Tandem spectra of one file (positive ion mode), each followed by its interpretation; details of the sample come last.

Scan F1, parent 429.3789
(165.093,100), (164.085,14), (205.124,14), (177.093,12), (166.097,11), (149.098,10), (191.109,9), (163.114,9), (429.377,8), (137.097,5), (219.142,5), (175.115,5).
Best ion formula, uncertain: C29H49O2+. tR 672 s.
Chance of each structure for C29H48O2 [M+H]+: C=C(C)CCCC(C)CCCC(C)CCCC1(C)CCc2c(C)c(O)c(C)c(C)c2O1: 0.24 | something else: 0.76
Peaks: 429.377: C29H49O2+ precursor | 205.124: C13H17O2+ | 165.093: C10H13O2+ | 163.114: C11H15O+ | 137.097: C9H13O+

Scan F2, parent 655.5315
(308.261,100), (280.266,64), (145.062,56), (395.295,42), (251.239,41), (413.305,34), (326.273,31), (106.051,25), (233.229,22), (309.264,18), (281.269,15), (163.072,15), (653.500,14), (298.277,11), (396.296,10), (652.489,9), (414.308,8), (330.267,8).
Best ion formula, uncertain: C37H71N2O7+. This scan alone may not settle the call. tR 649 s.
Chance of each structure for C37H70N2O7 [M+H]+: CC(C)CCCCCCCCCCCC(=O)OC(CCCCCCCCCCCC(C)C)CC(=O)NCC(=O)NC(CO)C(=O)O: 0.26 | NAGlySer 15:0/17:0, CCCCCCCCCCCCCCC(=O)OC(CCCCCCCC)CCCCCCCC(=O)NCC(=O)NC(CO)C(=O)O: 0.03 | something else: 0.71
Peaks: 413.305: C22H41N2O5+ | 395.295: C22H39N2O4+ | 308.261: C19H34NO2+ | 298.277: C18H36NO2+ | 280.266: C18H34NO+ | 251.239: C17H31O+ | 233.229: C17H29+ | 163.072: C5H11N2O4+ | 145.062: C5H9N2O3+ | 106.051: C3H8NO3+

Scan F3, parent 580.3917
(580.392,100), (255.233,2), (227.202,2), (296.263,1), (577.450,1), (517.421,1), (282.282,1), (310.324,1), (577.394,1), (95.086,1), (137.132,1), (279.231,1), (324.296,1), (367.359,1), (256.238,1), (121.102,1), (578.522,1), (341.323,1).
Low-mass fragments fit 121.102 C9H13+, 95.086 C7H11+. Candidate ion formulas, none certain: C29H60NO6P2+ 0.18. tR 639 s.

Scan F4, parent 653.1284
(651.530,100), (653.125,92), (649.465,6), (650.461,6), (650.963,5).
Likely inorganic or metal-containing ion. tR 742 s.

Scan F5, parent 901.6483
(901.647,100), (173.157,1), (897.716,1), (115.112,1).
Best ion formula, uncertain: C50H90N2NaO10+. tR 771 s.

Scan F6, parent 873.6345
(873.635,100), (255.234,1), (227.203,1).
Ion C46H90NaO13+, likely [M+Na]+ of C46H90O13; structure open. This ion alone may not settle the call. tR 650 s.
Peaks: 873.635: C46H90NaO13+ precursor | 255.234: C16H31O2+ | 227.203: C14H27O2+

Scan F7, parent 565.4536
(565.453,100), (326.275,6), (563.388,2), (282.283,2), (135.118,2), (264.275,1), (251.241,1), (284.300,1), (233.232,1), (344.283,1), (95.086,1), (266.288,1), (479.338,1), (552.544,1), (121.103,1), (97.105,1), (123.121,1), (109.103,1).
Low-mass fragments fit 135.118 C10H15+, 121.103 C9H13+, 109.103 C8H13+, 95.086 C7H11+. tR 676 s.

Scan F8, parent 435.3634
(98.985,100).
[M+H]+ of C24H51O4P; a weak lead is Tris(2-ethylhexyl)phosphate, CCCCC(CC)COP(=O)(OCC(CC)CCCC)OCC(CC)CCCC or something close to it. tR 787 s.
Chance of each structure for C24H51O4P [M+H]+: Tris(2-ethylhexyl)phosphate, CCCCC(CC)COP(=O)(OCC(CC)CCCC)OCC(CC)CCCC: 0.44 | something else: 0.56
Peaks: 98.985: H4O4P+

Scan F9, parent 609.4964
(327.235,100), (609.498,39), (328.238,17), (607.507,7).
Candidate ion formulas, none certain: C33H69O9+ 0.11. tR 750 s.

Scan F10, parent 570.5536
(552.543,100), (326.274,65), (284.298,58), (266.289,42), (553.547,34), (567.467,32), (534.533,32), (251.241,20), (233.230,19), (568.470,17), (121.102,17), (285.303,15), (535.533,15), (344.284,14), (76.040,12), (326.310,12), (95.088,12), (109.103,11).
Best ion formula, uncertain: C35H72NO4+. This scan alone may not settle the call. tR 675 s.

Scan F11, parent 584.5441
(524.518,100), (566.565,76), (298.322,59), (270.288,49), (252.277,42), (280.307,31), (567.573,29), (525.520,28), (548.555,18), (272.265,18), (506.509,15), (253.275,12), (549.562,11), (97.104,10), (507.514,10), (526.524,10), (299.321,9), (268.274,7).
Neutral losses: C2H4O2 to 524.518. tR 682 s.

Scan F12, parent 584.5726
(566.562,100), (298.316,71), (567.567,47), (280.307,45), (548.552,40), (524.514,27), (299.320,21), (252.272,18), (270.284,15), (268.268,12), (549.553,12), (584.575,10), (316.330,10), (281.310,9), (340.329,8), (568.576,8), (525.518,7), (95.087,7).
Neutral losses: H2O to 566.562, 2 H2O to 548.552. Low-mass fragments fit 95.087 C7H11+. tR 687 s.

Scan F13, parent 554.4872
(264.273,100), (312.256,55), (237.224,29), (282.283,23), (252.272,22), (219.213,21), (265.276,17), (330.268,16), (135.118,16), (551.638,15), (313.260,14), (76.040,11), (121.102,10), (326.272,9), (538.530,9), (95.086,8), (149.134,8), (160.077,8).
Low-mass fragments fit 149.134 C11H17+, 135.118 C10H15+, 121.102 C9H13+, 95.086 C7H11+, 76.040 C2H6NO2+. tR 663 s.

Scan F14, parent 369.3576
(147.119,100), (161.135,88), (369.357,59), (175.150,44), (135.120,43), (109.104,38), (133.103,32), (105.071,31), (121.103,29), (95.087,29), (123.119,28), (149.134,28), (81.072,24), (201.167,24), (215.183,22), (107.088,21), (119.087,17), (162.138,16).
Low-mass fragments fit 149.134 C11H17+, 121.103 C9H13+, 95.087 C7H11+, 81.072 C6H9+. tR 667 s.

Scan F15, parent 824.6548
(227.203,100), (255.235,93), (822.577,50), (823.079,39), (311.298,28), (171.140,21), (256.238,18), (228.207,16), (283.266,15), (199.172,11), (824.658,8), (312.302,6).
Ion C44H90NO12+, likely [M+NH4]+ of C44H86O12; structure open. This scan alone may not settle the call. tR 660 s.
Chance of each structure for C44H86O12 [M+NH4]+: CCCCCCCCCCCCCC(=O)OCCOCCOCCOCCOCCOCCOCCOCCOCCOC(=O)CCCCCCCCCCC (in silico): 0.17 | something else: 0.83
Peaks: 311.298: C20H39O2+ | 283.266: C18H35O2+ | 255.235: C16H31O2+ | 227.203: C14H27O2+ | 171.140: C10H19O2+

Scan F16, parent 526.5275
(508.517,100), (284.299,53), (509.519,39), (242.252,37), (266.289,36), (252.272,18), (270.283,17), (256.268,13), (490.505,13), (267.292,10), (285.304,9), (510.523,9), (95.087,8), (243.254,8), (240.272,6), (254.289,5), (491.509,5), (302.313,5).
Neutral losses: H2O to 508.517, 2 H2O to 490.505. Low-mass fragments fit 95.087 C7H11+. tR 675 s.

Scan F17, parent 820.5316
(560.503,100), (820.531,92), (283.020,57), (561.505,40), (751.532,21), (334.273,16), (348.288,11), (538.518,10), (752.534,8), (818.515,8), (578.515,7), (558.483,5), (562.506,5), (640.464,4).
Ion C40H80NNaO12P+, likely [M+Na]+ of C40H80NO12P; structure open. tR 791 s.
Peaks: 820.531: C40H80NNaO12P+ precursor | 538.518: C34H68NO3+

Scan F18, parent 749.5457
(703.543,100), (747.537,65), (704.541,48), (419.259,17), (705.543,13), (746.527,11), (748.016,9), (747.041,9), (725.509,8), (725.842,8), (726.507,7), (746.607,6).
Neutral losses: CH2O2 to 703.543. Candidate ion formulas, none certain: C46H73N2O6+ 0.17. tR 759 s.

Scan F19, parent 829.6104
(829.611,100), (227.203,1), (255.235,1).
Ion C44H86NaO12+, likely [M+Na]+ of C44H86O12; structure open. This ion alone may not settle the call. tR 653 s.
Peaks: 829.611: C44H86NaO12+ precursor | 227.203: C14H27O2+

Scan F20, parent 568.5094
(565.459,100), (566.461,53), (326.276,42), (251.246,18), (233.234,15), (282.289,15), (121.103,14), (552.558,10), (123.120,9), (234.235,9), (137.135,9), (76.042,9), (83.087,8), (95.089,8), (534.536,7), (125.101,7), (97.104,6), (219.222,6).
Low-mass fragments fit 121.103 C9H13+, 83.087 C6H11+. tR 680 s.

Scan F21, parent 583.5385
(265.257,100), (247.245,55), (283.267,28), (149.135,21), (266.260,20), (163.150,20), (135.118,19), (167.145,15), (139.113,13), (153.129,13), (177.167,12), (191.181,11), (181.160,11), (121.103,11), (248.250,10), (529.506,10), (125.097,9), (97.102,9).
The ion is C36H71O5+. This scan alone may not settle the call. Much of the strong signal is not assigned to this ion. tR 664 s.

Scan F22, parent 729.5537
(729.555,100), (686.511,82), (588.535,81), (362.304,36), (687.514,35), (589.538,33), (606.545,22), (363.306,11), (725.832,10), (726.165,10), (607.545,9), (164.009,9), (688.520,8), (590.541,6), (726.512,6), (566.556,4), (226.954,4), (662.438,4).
Probably PE-Cer 36:0;O3, C38H79N2O7P, as [M+Na]+. tR 789 s.
Peaks: 729.555: C38H79N2NaO7P+ precursor | 686.511: C36H74NNaO7P+ | 606.545: C36H73NNaO4+ | 588.535: C36H71NNaO3+ | 164.009: C2H8NNaO4P+

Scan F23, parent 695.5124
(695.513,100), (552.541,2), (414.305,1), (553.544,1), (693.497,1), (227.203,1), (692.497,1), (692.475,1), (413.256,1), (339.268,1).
Likely inorganic or metal-containing ion. tR 644 s.

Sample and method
Sample origin: Homo sapiens
Acquired on: maXis
Study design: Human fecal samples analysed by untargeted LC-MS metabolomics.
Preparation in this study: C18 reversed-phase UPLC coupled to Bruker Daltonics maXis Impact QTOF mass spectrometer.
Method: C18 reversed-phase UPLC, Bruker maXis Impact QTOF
Material: feces
Study: ONR - Human- QTOF
Accession: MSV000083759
